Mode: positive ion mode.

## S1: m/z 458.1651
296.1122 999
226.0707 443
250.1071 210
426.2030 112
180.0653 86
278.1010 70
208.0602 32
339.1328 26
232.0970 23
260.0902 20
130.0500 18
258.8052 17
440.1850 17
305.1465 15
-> Likely formula C20H27NO11 ([M+H]+, ion C20H28NO11+). Likely class: Carboxylic acids and derivatives. RT 268 s.
Assigned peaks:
m/z 180.0653 C9H10NO3+
m/z 226.0707 C10H12NO5+
m/z 250.1071 C13H16NO4+
m/z 278.1010 C14H16NO5+ (C6H12O6 lost)
m/z 296.1122 C14H18NO6+ (C6H10O5 lost)
Chance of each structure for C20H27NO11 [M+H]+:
C=CC1C(OC2OC(CO)C(O)C(O)C2O)OC=C2C(=O)N3C(C(=O)O)CC(O)C3CC21 (in silico) 0.13
C=CC1C(OC2OC(CO)C(O)C(O)C2O)OC=C2C(=O)N3C(CC(O)C3C(=O)O)CC21 (in silico) 0.04
other 0.83

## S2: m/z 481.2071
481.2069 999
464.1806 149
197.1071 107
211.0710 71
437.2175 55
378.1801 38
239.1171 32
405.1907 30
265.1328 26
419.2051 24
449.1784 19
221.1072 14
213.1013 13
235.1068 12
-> Ion formula probably C24H33O10+. A better scan would help confirm this. RT 264 s.

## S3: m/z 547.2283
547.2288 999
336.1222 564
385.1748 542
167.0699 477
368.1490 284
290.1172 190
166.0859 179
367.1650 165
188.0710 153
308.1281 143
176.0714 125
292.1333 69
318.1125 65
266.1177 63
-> Likely formula C27H34N2O10 ([M+H]+, ion C27H35N2O10+). A better scan would help confirm this. RT 249 s.
Assigned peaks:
m/z 166.0859 C9H12NO2+
m/z 167.0699 C9H11O3+
m/z 176.0714 C10H10NO2+
m/z 188.0710 C11H10NO2+
m/z 266.1177 C17H16NO2+
m/z 290.1172 C19H16NO2+
m/z 292.1333 C19H18NO2+
m/z 308.1281 C19H18NO3+
m/z 336.1222 C20H18NO4+
m/z 367.1650 C21H23N2O4+ (C6H12O6 lost)
m/z 368.1490 C21H22NO5+ (C6H13NO5 lost)
m/z 385.1748 C21H25N2O5+ (C6H10O5 lost)
m/z 547.2288 C27H35N2O10+ precursor

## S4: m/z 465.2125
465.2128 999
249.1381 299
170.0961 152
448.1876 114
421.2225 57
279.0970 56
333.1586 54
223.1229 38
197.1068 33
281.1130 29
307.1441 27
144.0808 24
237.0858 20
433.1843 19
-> Likely formula C25H28N4O5 ([M+H]+, ion C25H29N4O5+). RT 267 s.
Assigned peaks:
m/z 144.0808 C10H10N+
m/z 170.0961 C12H12N+
m/z 197.1068 C13H13N2+
m/z 223.1229 C15H15N2+
m/z 237.0858 C11H13N2O4+
m/z 249.1381 C17H17N2+
m/z 279.0970 C13H15N2O5+ (C12H14N2 lost)
m/z 281.1130 C13H17N2O5+ (C12H12N2 lost)
m/z 307.1441 C19H19N2O2+ (C6H10N2O3 lost)
m/z 333.1586 C21H21N2O2+ (C4H8N2O3 lost)
m/z 421.2225 C24H29N4O3+ (CO2 lost)
m/z 465.2128 C25H29N4O5+ precursor

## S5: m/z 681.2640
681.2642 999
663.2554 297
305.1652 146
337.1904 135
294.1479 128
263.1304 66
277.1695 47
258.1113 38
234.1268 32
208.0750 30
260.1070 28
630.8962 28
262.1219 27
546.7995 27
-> Not annotated. RT 274 s.

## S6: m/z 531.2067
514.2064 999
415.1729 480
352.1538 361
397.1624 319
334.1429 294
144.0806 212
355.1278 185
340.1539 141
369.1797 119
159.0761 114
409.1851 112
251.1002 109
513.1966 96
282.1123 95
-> Small ions: 159.0761 C6H11N2O3+, 144.0806 C10H10N+. RT 261 s.

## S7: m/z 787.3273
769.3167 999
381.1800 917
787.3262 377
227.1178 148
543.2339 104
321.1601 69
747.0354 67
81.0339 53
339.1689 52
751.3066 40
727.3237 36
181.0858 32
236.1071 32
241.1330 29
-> Losses from the precursor: H2O to 769.3167. Small ions: 81.0339 C5H5O+. RT 272 s.

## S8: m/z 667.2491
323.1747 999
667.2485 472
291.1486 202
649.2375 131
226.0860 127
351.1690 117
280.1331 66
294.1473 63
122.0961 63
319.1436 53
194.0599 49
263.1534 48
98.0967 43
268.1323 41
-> Ranked ion formulas (unconfirmed): C34H39N2O12+ (score 0.73, explains 88%). Top candidate: [M+H]+ of C34H38N2O12. If C34H39N2O12+: assigned ions: 649.2375 C34H37N2O11+, 351.1690 C21H23N2O3+, 323.1747 C20H23N2O2+, 319.1436 C20H19N2O2+, 291.1486 C19H19N2O+, 280.1331 C18H18NO2+, 268.1323 C17H18NO2+, 263.1534 C18H19N2+, 226.0860 C14H12NO2+, 194.0599 C13H8NO+, 122.0961 C8H12N+, 98.0967 C6H12N+. Losses from the precursor: H2O to 649.2375. RT 259 s.

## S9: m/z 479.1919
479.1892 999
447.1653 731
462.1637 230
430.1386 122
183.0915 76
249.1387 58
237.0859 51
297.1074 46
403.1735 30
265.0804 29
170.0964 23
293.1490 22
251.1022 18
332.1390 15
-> Probably not a sample metabolite as such: calcium adduct ion, CaC18H35N2O10+. RT 267 s.

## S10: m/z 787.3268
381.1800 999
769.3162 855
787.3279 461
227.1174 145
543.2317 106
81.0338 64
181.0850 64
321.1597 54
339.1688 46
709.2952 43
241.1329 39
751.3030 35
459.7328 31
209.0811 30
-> Losses from the precursor: H2O to 769.3162. Small ions: 81.0338 C5H5O+. RT 273 s.

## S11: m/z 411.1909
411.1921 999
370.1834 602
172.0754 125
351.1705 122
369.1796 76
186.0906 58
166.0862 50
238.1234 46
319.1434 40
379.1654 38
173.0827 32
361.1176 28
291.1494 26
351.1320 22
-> Likely formula C23H26N2O5 ([M+H]+, ion C23H27N2O5+). RT 271 s.

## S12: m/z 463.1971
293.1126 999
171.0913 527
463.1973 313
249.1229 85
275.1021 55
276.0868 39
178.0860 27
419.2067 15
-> Ion formula probably C25H27N4O5+. RT 255 s.
Assigned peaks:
m/z 171.0913 C11H11N2+
m/z 249.1229 C13H17N2O3+
m/z 275.1021 C14H15N2O4+ (C11H12N2O lost)
m/z 293.1126 C14H17N2O5+ (C11H10N2 lost)
m/z 463.1973 C25H27N4O5+ precursor

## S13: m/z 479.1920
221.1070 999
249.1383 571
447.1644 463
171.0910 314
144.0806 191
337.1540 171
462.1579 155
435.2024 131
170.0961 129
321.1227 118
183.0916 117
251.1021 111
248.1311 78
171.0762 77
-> Ranked ion formulas (unconfirmed): C23H29F2N4O3S+ (score 0.75, explains 95%). Top candidate: [M+H]+ of C23H28F2N4O3S. If C23H29F2N4O3S+: main product ions: 447.1644 C22H25F2N4O2S+, 435.2024 C22H29F2N4OS+, 251.1021 C10H17F2N2OS+, 248.1311 C11H22NO3S+, 171.0910 C11H11N2+, 170.0961 C12H12N+, 144.0806 C10H10N+. Losses from the precursor: CO2 to 435.2024. RT 258 s.

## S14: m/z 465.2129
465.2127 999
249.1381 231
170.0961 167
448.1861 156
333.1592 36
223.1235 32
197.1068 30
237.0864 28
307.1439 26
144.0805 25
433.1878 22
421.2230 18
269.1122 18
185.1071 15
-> Likely formula C25H28N4O5 ([M+H]+, ion C25H29N4O5+). RT 250 s.
Assigned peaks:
m/z 144.0805 C10H10N+
m/z 170.0961 C12H12N+
m/z 185.1071 C12H13N2+
m/z 197.1068 C13H13N2+
m/z 223.1235 C15H15N2+
m/z 237.0864 C11H13N2O4+
m/z 249.1381 C17H17N2+
m/z 269.1122 C12H17N2O5+ (C13H12N2 lost)
m/z 307.1439 C19H19N2O2+ (C6H10N2O3 lost)
m/z 333.1592 C21H21N2O2+ (C4H8N2O3 lost)
m/z 421.2230 C24H29N4O3+ (CO2 lost)
m/z 448.1861 C25H26N3O5+ (NH3 lost)
m/z 465.2127 C25H29N4O5+ precursor

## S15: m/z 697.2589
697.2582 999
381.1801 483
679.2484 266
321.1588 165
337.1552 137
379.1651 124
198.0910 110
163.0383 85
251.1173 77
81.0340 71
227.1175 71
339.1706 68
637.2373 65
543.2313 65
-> Ion formula probably C35H41N2O13+. RT 269 s.
Assigned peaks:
m/z 81.0340 C5H5O+
m/z 163.0383 C9H7O3+
m/z 198.0910 C13H12NO+
m/z 227.1175 C14H15N2O+
m/z 251.1173 C16H15N2O+
m/z 321.1588 C20H21N2O2+
m/z 337.1552 C20H21N2O3+
m/z 339.1706 C20H23N2O3+
m/z 379.1651 C22H23N2O4+
m/z 381.1801 C22H25N2O4+
m/z 637.2373 C33H37N2O11+ (C2H4O2 lost)
m/z 679.2484 C35H39N2O12+ (H2O lost)
m/z 697.2582 C35H41N2O13+ precursor

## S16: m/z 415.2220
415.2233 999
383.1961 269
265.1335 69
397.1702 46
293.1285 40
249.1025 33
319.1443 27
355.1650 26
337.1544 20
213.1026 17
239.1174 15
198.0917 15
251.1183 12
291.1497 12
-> Likely formula C23H30N2O5 ([M+H]+, ion C23H31N2O5+). A better scan would help confirm this. RT 263 s.
Assigned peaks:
m/z 198.0917 C13H12NO+
m/z 213.1026 C13H13N2O+
m/z 239.1174 C15H15N2O+ (C8H16O4 lost)
m/z 251.1183 C16H15N2O+ (C7H16O4 lost)
m/z 265.1335 C17H17N2O+ (C6H14O4 lost)
m/z 319.1443 C20H19N2O2+ (C3H12O3 lost)
m/z 337.1544 C20H21N2O3+ (C3H10O2 lost)
m/z 355.1650 C20H23N2O4+ (C3H8O lost)
m/z 383.1961 C22H27N2O4+ (CH4O lost)
m/z 415.2233 C23H31N2O5+ precursor
Chance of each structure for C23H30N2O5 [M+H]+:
19(S)-Hydroxyconopharyngine, COC(=O)C12CC3CC(C(C)O)C1N(CCc1c2[nH]c2cc(OC)c(OC)cc12)C3 0.16
3-hydroxy-conopharyngine, CCC1CC2CC3(C(=O)OC)c4[nH]c5cc(OC)c(OC)cc5c4CCN(C2O)C13 0.03
other 0.81

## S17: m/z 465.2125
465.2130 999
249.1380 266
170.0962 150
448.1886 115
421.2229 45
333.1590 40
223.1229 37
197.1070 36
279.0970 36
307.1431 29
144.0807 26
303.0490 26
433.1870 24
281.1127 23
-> Likely formula C25H28N4O5 ([M+H]+, ion C25H29N4O5+). RT 264 s.
Assigned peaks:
m/z 144.0807 C10H10N+
m/z 170.0962 C12H12N+
m/z 197.1070 C13H13N2+
m/z 223.1229 C15H15N2+
m/z 249.1380 C17H17N2+
m/z 279.0970 C13H15N2O5+ (C12H14N2 lost)
m/z 281.1127 C13H17N2O5+ (C12H12N2 lost)
m/z 307.1431 C19H19N2O2+ (C6H10N2O3 lost)
m/z 333.1590 C21H21N2O2+ (C4H8N2O3 lost)
m/z 421.2229 C24H29N4O3+ (CO2 lost)
m/z 433.1870 C24H25N4O4+ (CH4O lost)
m/z 465.2130 C25H29N4O5+ precursor

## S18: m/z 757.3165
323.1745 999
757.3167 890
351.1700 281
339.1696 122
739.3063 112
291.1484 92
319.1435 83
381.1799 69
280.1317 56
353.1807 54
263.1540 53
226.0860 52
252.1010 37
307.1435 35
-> Ranked ion formulas (unconfirmed): C38H49N2O14+ (score 0.31, explains 85%). Losses from the precursor: H2O to 739.3063. RT 264 s.

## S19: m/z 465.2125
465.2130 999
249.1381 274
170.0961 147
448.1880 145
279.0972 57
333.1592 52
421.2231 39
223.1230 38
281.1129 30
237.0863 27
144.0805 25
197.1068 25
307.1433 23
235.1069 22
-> Likely formula C25H28N4O5 ([M+H]+, ion C25H29N4O5+). RT 265 s.
Assigned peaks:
m/z 144.0805 C10H10N+
m/z 170.0961 C12H12N+
m/z 197.1068 C13H13N2+
m/z 223.1230 C15H15N2+
m/z 235.1069 C12H15N2O3+
m/z 237.0863 C11H13N2O4+
m/z 249.1381 C17H17N2+
m/z 279.0972 C13H15N2O5+ (C12H14N2 lost)
m/z 281.1129 C13H17N2O5+ (C12H12N2 lost)
m/z 307.1433 C19H19N2O2+ (C6H10N2O3 lost)
m/z 333.1592 C21H21N2O2+ (C4H8N2O3 lost)
m/z 421.2231 C24H29N4O3+ (CO2 lost)
m/z 465.2130 C25H29N4O5+ precursor

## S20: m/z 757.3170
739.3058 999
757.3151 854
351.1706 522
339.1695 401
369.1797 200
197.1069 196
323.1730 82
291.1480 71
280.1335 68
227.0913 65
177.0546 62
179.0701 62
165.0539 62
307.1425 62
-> Losses from the precursor: H2O to 739.3058. RT 269 s.

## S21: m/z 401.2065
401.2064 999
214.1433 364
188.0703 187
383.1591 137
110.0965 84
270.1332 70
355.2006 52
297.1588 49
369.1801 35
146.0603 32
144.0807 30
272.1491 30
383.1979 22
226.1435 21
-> [M+H]+ of C22H28N2O5; best candidate, uncertain: CCC1CN2C(C(=O)O)Cc3c([nH]c4ccccc34)C2CC1C(CO)C(=O)OC. Likely class: Corynanthean-type alkaloids. RT 268 s.
Assigned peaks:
m/z 110.0965 C7H12N+
m/z 144.0807 C10H10N+
m/z 146.0603 C9H8NO+
m/z 188.0703 C11H10NO2+
m/z 214.1433 C11H20NO3+ (C11H9NO2 lost)
m/z 226.1435 C12H20NO3+ (C10H9NO2 lost)
m/z 270.1332 C13H20NO5+ (C9H9N lost)
m/z 272.1491 C13H22NO5+ (C9H7N lost)
m/z 297.1588 C18H21N2O2+ (C4H8O3 lost)
m/z 355.2006 C21H27N2O3+ (CH2O2 lost)
m/z 369.1801 C21H25N2O4+ (CH4O lost)
m/z 401.2064 C22H29N2O5+ precursor
Chance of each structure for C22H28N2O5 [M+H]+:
CCC1CN2C(C(=O)O)Cc3c([nH]c4ccccc34)C2CC1C(CO)C(=O)OC 0.54
other 0.46

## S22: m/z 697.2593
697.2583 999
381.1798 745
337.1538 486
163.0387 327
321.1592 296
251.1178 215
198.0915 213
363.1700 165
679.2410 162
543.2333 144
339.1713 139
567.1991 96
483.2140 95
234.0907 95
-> Ion formula probably C35H41N2O13+. RT 271 s.
Assigned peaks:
m/z 163.0387 C9H7O3+
m/z 198.0915 C13H12NO+
m/z 234.0907 C16H12NO+
m/z 251.1178 C16H15N2O+
m/z 321.1592 C20H21N2O2+
m/z 337.1538 C20H21N2O3+
m/z 363.1700 C22H23N2O3+
m/z 381.1798 C22H25N2O4+
m/z 543.2333 C28H35N2O9+ (C7H6O4 lost)
m/z 567.1991 C34H31O8+ (CH10N2O5 lost)
m/z 697.2583 C35H41N2O13+ precursor

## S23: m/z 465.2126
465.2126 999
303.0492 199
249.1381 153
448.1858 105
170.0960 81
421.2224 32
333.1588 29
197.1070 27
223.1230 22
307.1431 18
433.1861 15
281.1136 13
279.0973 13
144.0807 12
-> Likely formula C25H28N4O5 ([M+H]+, ion C25H29N4O5+). RT 262 s.
Assigned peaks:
m/z 144.0807 C10H10N+
m/z 170.0960 C12H12N+
m/z 197.1070 C13H13N2+
m/z 223.1230 C15H15N2+
m/z 249.1381 C17H17N2+
m/z 279.0973 C13H15N2O5+ (C12H14N2 lost)
m/z 281.1136 C13H17N2O5+ (C12H12N2 lost)
m/z 307.1431 C19H19N2O2+ (C6H10N2O3 lost)
m/z 333.1588 C21H21N2O2+ (C4H8N2O3 lost)
m/z 421.2224 C24H29N4O3+ (CO2 lost)
m/z 433.1861 C24H25N4O4+ (CH4O lost)
m/z 448.1858 C25H26N3O5+ (NH3 lost)
m/z 465.2126 C25H29N4O5+ precursor

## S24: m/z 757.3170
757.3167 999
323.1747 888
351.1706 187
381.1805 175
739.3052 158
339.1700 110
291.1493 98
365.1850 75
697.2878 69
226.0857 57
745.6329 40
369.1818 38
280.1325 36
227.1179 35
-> Ranked ion formulas (unconfirmed): C38H49N2O14+ (score 0.64, explains 79%). Top candidate: [M+H]+ of C38H48N2O14. If C38H49N2O14+: assigned ions: 739.3052 C38H47N2O13+, 381.1805 C22H25N2O4+, 365.1850 C22H25N2O3+, 351.1706 C21H23N2O3+, 339.1700 C20H23N2O3+, 323.1747 C20H23N2O2+, 291.1493 C19H19N2O+, 280.1325 C18H18NO2+, 226.0857 C14H12NO2+. Losses from the precursor: H2O to 739.3052. RT 258 s.

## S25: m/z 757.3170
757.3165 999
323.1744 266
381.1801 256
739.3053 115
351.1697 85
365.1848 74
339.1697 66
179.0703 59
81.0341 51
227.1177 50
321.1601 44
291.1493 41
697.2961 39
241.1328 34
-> Ranked ion formulas (unconfirmed): C38H49N2O14+ (score 0.75, explains 92%). Top candidate: [M+H]+ of C38H48N2O14. If C38H49N2O14+: peaks explained: 739.3053 C38H47N2O13+, 697.2961 C36H45N2O12+, 381.1801 C22H25N2O4+, 365.1848 C22H25N2O3+, 351.1697 C21H23N2O3+, 339.1697 C20H23N2O3+, 323.1744 C20H23N2O2+, 321.1601 C20H21N2O2+, 291.1493 C19H19N2O+, 241.1328 C15H17N2O+, 227.1177 C14H15N2O+, 179.0703 C10H11O3+, 81.0341 C5H5O+. Losses from the precursor: H2O to 739.3053, C2H4O2 to 697.2961. RT 259 s.

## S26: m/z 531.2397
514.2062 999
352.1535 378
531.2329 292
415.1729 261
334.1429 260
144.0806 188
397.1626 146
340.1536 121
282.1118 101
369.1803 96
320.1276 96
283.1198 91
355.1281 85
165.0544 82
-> Small ions: 144.0806 C10H10N+. RT 261 s.

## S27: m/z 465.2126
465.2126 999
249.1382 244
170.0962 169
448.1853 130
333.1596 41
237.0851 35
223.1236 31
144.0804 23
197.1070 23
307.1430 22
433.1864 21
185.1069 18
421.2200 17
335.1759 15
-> Likely formula C25H28N4O5 ([M+H]+, ion C25H29N4O5+). RT 249 s.
Assigned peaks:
m/z 144.0804 C10H10N+
m/z 170.0962 C12H12N+
m/z 185.1069 C12H13N2+
m/z 197.1070 C13H13N2+
m/z 223.1236 C15H15N2+
m/z 249.1382 C17H17N2+
m/z 307.1430 C19H19N2O2+ (C6H10N2O3 lost)
m/z 333.1596 C21H21N2O2+ (C4H8N2O3 lost)
m/z 335.1759 C21H23N2O2+ (C4H6N2O3 lost)
m/z 433.1864 C24H25N4O4+ (CH4O lost)
m/z 448.1853 C25H26N3O5+ (NH3 lost)
m/z 465.2126 C25H29N4O5+ precursor

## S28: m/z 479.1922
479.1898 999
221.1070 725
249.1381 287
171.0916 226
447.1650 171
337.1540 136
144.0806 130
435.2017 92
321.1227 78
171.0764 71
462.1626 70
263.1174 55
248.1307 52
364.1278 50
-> Ion formula probably C24H31O10+. A better scan would help confirm this. Some main peaks are unassigned, so the spectrum may be mixed. RT 256 s.

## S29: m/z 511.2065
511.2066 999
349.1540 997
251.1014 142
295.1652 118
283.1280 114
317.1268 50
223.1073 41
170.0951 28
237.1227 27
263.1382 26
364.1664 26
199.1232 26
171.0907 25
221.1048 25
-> Ion formula probably C27H31N2O8+. Another ion of the same compound would help confirm this. RT 277 s.
Assigned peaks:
m/z 223.1073 C11H15N2O3+
m/z 251.1014 C12H15N2O4+
m/z 283.1280 C13H19N2O5+
m/z 295.1652 C15H23N2O4+
m/z 349.1540 C21H21N2O3+ (C6H10O5 lost)
m/z 511.2066 C27H31N2O8+ precursor

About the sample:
Source: Phyla scaberrima
MS platform: Orbitrap Fusion
Sample metadata: material: stem; setting: botanical garden, adult live plants
Project: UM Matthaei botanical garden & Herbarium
